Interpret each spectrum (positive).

{"spectrum": "S1", "selected_ion_mz": 233.1105, "precursor_charge": "1+", "mz": [233.111, 151.032, 220.958, 151.123, 220.945, 69.045, 220.969, 83.086, 96.922, 220.915, 75.891, 78.068], "relInt": [100, 38, 9, 8, 5, 3, 3, 2, 2, 2, 1, 1], "label": ["precursor", "C7H7N2S+ (C6H10 lost)", "", "C9H15N2+ (C4H2S lost)", "", "C3H5N2+ (C10H12S lost)", "", "C6H11+ (C7H6N2S lost)", "", "", "", ""]}
Assignment: Ion C13H17N2S+, likely [M+H]+ of C13H16N2S; structure open. (p = 0.81). Elutes at 758 s.
Possible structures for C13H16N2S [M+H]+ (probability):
17% N-Cyclohexyl-1,3-benzothiazol-2-amine, c1ccc2sc(NC3CCCCC3)nc2c1
83% none of these

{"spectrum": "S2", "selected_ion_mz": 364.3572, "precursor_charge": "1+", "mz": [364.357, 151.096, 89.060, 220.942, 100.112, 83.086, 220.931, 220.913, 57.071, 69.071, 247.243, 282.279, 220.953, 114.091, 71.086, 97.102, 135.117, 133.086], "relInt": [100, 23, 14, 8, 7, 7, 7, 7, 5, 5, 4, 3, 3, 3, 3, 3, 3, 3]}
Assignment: Tentative composition C24H46NO+. The call may need more than this one scan. Elutes at 696 s.

{"spectrum": "S3", "selected_ion_mz": 276.0146, "precursor_charge": "1+", "mz": [167.994, 276.015, 109.029, 220.891, 220.921, 169.989, 110.036, 220.909, 220.931, 166.986, 165.978, 88.992, 65.096, 216.007, 95.123, 123.988, 125.092, 65.091], "relInt": [100, 95, 12, 8, 7, 5, 5, 4, 4, 3, 2, 2, 2, 2, 2, 2, 2, 2], "label": ["C7H6NS2+ (C6H4O2 lost)", "precursor", "C6H5O2+ (C7H5NS2 lost)", "", "", "", "", "", "", "", "", "", "", "", "", "", "", ""]}
Assignment: Tentative composition C13H10NO2S2+. Likely class: Benzothiazoles. (p = 0.58). Elutes at 685 s.
Possible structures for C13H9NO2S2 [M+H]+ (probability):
25% 2-(1,3-benzothiazol-2-ylsulfanyl)benzene-1,4-diol, Oc1ccc(O)c(Sc2nc3ccccc3s2)c1
75% none of these

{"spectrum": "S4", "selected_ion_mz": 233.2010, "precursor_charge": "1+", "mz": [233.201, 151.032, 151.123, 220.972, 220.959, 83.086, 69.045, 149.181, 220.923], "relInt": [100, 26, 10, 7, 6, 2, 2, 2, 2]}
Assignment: No annotation. Elutes at 783 s.

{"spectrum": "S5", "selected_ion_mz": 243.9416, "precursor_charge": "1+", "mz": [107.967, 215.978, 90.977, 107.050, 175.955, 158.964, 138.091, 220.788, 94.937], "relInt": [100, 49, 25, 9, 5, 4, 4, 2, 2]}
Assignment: Likely inorganic or metal-containing ion. (p = 0.80). Elutes at 792 s.

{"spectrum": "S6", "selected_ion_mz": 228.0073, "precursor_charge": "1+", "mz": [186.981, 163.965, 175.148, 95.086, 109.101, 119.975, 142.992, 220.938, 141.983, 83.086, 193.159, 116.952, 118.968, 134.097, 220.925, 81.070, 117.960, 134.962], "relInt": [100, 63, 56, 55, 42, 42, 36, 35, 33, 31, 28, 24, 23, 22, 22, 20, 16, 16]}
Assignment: No confident match or formula. Elutes at 725 s.

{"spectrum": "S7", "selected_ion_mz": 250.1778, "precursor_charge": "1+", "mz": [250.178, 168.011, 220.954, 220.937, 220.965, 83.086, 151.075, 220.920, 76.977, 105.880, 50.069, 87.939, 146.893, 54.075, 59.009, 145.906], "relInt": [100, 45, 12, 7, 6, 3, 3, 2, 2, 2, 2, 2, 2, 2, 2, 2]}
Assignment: The ion is C13H25NNaO2+. Another ion of the same compound would help confirm this. Elutes at 746 s.

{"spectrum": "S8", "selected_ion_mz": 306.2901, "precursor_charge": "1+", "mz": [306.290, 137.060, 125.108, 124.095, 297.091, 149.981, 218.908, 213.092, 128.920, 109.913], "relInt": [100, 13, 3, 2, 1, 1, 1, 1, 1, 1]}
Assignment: Tentative composition C19H36N3+. This scan alone may not settle the call. Elutes at 824 s.

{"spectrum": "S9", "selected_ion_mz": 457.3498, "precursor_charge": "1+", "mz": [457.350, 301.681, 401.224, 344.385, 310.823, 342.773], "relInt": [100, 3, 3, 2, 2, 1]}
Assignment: The ion is C24H50NaO6+. Another ion of the same compound would help confirm this. Elutes at 697 s.

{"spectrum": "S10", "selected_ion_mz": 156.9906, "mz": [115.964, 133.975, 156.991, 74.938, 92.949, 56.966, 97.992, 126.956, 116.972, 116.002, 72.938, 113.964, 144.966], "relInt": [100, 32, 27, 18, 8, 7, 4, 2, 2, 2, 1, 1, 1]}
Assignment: Likely inorganic or metal-containing ion. (p = 0.80). Elutes at 854 s.

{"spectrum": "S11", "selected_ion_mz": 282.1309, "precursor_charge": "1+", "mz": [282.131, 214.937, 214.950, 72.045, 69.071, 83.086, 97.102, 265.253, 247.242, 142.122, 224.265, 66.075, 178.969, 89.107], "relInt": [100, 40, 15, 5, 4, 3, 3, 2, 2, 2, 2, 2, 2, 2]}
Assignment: Unassigned. Elutes at 698 s.

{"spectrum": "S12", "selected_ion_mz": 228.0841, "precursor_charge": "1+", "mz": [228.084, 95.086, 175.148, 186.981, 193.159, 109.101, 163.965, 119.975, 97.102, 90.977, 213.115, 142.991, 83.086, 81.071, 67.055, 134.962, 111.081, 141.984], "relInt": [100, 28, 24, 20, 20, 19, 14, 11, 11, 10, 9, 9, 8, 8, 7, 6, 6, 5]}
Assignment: Unassigned. Elutes at 831 s.

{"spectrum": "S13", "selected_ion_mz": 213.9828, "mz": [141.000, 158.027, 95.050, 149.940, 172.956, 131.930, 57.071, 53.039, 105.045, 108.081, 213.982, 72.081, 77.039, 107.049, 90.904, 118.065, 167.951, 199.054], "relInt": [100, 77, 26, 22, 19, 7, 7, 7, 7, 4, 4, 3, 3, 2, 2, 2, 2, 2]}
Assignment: No annotation. Elutes at 815 s.

{"spectrum": "S14", "selected_ion_mz": 210.1124, "precursor_charge": "1+", "mz": [210.111, 137.060, 165.055, 119.049, 164.107, 168.077, 117.960, 118.960, 158.986, 91.055, 128.127, 127.123, 135.971, 136.970, 200.936, 159.986, 100.076, 131.996], "relInt": [100, 82, 82, 49, 20, 15, 11, 8, 5, 5, 5, 3, 3, 3, 3, 3, 2, 2], "label": ["precursor", "C8H9O2+ (C3H7NO lost)", "C9H9O3+ (C2H7N lost)", "C8H7O+ (C3H9NO2 lost)", "C10H14NO+ (CH2O2 lost)", "", "", "", "", "C7H7+ (C4H9NO3 lost)", "", "", "", "", "", "", "", ""]}
Assignment: Ion C11H16NO3+, likely [M+H]+ of C11H15NO3; structure open. (p = 0.84). Elutes at 723 s.

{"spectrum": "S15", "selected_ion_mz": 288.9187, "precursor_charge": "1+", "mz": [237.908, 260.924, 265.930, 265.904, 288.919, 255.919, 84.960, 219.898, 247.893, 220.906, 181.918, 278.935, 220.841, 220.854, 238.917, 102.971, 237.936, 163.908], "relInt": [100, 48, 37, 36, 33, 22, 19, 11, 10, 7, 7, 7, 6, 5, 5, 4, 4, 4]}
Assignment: Likely inorganic or metal-containing ion. (p = 0.80). Elutes at 854 s.

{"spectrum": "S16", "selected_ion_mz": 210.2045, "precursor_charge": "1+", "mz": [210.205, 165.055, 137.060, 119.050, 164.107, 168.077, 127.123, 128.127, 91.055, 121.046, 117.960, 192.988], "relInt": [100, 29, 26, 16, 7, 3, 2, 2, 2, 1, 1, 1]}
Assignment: Unknown. Elutes at 725 s.

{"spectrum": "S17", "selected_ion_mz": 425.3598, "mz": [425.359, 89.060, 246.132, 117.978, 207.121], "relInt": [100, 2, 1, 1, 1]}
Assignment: Tentative composition C24H50NaO4+. Another ion of the same compound would help confirm this. Elutes at 812 s.

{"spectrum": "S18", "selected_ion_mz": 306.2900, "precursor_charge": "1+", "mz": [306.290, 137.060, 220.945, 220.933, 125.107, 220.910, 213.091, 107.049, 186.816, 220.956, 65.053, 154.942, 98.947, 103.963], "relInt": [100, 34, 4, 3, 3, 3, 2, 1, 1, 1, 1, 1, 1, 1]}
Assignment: Tentative composition C19H36N3+. This scan alone may not settle the call. Elutes at 720 s.

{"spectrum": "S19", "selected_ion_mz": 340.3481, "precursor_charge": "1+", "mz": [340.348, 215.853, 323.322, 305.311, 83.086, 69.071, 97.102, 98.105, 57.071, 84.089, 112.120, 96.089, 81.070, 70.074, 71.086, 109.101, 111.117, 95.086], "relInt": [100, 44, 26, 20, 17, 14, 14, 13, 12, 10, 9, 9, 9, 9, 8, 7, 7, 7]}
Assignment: The ion is C22H44NO+. What was isolated is the M+2 isotope of that ion. Elutes at 825 s.

{"spectrum": "S20", "selected_ion_mz": 258.1489, "precursor_charge": "1+", "mz": [213.091, 258.149, 107.050, 152.107, 106.066, 119.050, 123.990, 82.938, 255.925, 103.049, 184.133, 50.939, 80.056, 79.950, 51.996, 95.986], "relInt": [100, 68, 63, 33, 10, 10, 6, 5, 5, 5, 5, 5, 5, 5, 4, 4], "label": ["C14H13O2+ (C2H7N lost)", "precursor", "C7H7O+ (C9H13NO lost)", "C9H14NO+ (C7H6O lost)", "C7H8N+ (C9H12O2 lost)", "C8H7O+ (C8H13NO lost)", "", "", "", "", "", "", "", "", "", ""]}
Assignment: Ion C16H20NO2+, likely [M+H]+ of C16H19NO2; structure open. (p = 0.85). Elutes at 723 s.

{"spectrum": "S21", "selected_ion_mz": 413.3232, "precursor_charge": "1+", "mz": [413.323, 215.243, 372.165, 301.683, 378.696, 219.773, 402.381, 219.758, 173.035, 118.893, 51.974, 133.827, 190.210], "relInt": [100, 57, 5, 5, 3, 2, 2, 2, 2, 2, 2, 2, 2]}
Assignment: The ion is C22H46NaO5+. Another ion of the same compound would help confirm this. Elutes at 771 s.

{"spectrum": "S22", "selected_ion_mz": 420.3313, "precursor_charge": "1+", "mz": [171.138, 214.805, 57.071, 214.792, 73.029, 106.065], "relInt": [100, 24, 10, 4, 2, 1], "label": ["C10H19O2+", "", "C4H9+", "", "", ""]}
Assignment: Ion C22H46NO6+, likely [M+NH4]+ of C22H42O6; structure open. (p = 0.83). Elutes at 675 s.
Possible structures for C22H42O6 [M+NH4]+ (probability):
30% Triethylene glycol bis(2-ethylhexanoate), CCCCC(CC)C(=O)OCCOCCOCCOC(=O)C(CC)CCCC
6% CCCC(CCC)C(=O)OCCOCCOCCOC(=O)C(CCC)CCC (in silico)
64% none of these

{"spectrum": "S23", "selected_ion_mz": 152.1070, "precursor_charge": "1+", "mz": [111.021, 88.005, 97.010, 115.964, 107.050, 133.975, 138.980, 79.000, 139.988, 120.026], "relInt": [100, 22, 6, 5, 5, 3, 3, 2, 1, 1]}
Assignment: Tentative composition C9H14NO+. Much of the strong signal is not assigned to this ion. Elutes at 708 s.

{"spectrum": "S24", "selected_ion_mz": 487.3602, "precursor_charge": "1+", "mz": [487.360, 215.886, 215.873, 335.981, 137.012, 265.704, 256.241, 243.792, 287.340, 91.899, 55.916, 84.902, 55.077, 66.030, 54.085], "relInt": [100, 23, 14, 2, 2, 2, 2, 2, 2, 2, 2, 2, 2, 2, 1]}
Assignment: Tentative composition C25H52NaO7+. Another ion of the same compound would help confirm this. Elutes at 783 s.

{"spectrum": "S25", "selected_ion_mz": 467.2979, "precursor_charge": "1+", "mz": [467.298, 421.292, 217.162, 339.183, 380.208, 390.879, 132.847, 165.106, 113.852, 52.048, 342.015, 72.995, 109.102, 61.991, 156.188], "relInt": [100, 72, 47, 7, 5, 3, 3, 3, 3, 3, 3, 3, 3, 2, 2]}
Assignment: Tentative composition C24H44NaO7+. Another ion of the same compound would help confirm this. Elutes at 677 s.

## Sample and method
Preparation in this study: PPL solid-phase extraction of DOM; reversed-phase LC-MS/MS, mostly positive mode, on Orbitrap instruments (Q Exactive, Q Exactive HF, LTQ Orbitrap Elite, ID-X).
Run type: pooled QC
Method: laboratory 8
Data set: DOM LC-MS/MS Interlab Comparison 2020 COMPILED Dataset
